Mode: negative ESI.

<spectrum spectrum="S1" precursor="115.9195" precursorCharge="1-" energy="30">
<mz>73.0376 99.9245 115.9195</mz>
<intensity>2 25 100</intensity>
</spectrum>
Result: Reads as inorganic or metal-containing ion. A better scan would help confirm this. RT = 754 s

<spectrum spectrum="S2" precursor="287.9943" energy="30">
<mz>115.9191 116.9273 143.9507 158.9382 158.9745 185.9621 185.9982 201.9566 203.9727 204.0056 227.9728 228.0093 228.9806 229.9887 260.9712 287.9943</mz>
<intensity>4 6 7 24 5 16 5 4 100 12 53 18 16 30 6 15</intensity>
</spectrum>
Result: Reads as inorganic or metal-containing ion. The spectrum may be mixed. RT = 755 s

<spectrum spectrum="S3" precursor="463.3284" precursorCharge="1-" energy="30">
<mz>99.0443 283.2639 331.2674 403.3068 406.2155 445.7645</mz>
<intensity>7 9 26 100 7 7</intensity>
<assignment>"C5H7O2-" "C18H35O2-" "" "C22H43O6- loss of C2H4O2" "" ""</assignment>
</spectrum>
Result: Ion formula C24H47O8-; adduct and structure open. A better scan would help confirm this. RT = 755 s.
Chance of each structure for C22H44O6 [M+CH3COO]-: 2-hexadecoxy-6-(hydroxymethyl)oxane-3,4,5-triol, CCCCCCCCCCCCCCCCOC1OC(CO)C(O)C(O)C1O, p=0.16; none of these, p=0.84

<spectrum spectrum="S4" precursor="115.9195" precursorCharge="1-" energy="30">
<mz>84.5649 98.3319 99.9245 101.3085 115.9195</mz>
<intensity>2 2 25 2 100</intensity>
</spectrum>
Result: Reads as inorganic or metal-containing ion. A better scan would help confirm this. RT = 757 s

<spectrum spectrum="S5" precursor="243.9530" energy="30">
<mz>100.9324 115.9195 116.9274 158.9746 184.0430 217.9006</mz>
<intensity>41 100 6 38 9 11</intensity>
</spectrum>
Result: Reads as inorganic or metal-containing ion. RT = 757 s

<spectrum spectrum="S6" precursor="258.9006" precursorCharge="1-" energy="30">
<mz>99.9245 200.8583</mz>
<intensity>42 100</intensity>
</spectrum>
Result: Reads as inorganic or metal-containing ion. RT = 757 s

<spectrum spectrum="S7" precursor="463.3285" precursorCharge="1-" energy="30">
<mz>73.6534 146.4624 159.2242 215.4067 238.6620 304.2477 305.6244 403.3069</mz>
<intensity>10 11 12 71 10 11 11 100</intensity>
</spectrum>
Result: Ion formula probably C24H47O8-. Some main peaks are unassigned, so the spectrum may be mixed. RT = 758 s

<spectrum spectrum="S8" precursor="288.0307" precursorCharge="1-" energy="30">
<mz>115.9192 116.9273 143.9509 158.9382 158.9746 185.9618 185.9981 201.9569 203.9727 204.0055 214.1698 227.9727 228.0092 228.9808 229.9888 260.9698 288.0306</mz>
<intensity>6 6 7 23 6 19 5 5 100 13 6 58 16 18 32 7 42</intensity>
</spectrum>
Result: Reads as inorganic or metal-containing ion. RT = 758 s

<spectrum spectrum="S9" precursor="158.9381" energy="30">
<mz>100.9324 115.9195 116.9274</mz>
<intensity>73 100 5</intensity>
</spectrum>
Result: Reads as inorganic or metal-containing ion. The spectrum may be mixed. RT = 759 s

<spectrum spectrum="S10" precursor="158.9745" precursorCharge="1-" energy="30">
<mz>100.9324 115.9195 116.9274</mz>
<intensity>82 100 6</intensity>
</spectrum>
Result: Reads as inorganic or metal-containing ion. RT = 759 s

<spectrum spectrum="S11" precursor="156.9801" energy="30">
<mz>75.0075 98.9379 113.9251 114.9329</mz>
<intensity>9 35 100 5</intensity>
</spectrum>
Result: Reads as inorganic or metal-containing ion. RT = 760 s

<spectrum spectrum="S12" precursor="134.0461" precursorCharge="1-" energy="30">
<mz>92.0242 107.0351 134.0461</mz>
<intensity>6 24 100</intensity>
<assignment>"" "C3H7O4- loss of HCN" "C4H8NO4- (precursor)"</assignment>
</spectrum>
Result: Ion formula probably C4H8NO4-. RT = 760 s

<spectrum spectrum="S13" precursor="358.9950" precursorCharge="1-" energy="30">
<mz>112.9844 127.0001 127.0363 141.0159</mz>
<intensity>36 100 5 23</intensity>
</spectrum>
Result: Probably not a sample metabolite as such: salt cluster ion, C8H9O8F3Na3-. RT = 763 s

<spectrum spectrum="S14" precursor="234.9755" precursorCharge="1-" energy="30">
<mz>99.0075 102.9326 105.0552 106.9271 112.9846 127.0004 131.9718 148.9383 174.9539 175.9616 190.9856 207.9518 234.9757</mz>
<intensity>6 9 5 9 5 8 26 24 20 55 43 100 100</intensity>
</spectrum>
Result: Reads as inorganic or metal-containing ion. RT = 763 s

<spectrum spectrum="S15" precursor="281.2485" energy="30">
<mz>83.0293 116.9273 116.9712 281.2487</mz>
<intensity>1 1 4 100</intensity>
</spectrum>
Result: Reads as inorganic or metal-containing ion. A better scan would help confirm this. RT = 774 s

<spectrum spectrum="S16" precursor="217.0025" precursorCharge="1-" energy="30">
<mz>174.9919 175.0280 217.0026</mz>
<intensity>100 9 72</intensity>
<assignment>"C5H4ClN2O3- loss of C2H2O" "" "C7H6ClN2O4- (precursor)"</assignment>
</spectrum>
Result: Ion formula probably C7H6ClN2O4-. A better scan would help confirm this. RT = 779 s

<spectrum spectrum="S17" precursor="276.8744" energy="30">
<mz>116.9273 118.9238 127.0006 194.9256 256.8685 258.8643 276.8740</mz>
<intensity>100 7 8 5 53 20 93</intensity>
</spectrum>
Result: Reads as inorganic or metal-containing ion. RT = 780 s

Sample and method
Organism or sample type: Homo sapiens
Instrument: Thermo Q Exactive HF hybrid Orbitrap
Mass range: lowmz
Genotype: HADHA mutant
Material: iPSC-derived cardiomyocytes
Treatment: fatty acid supplementation
Method: reversed phase C18, negative mode
Time: 6 days
Title: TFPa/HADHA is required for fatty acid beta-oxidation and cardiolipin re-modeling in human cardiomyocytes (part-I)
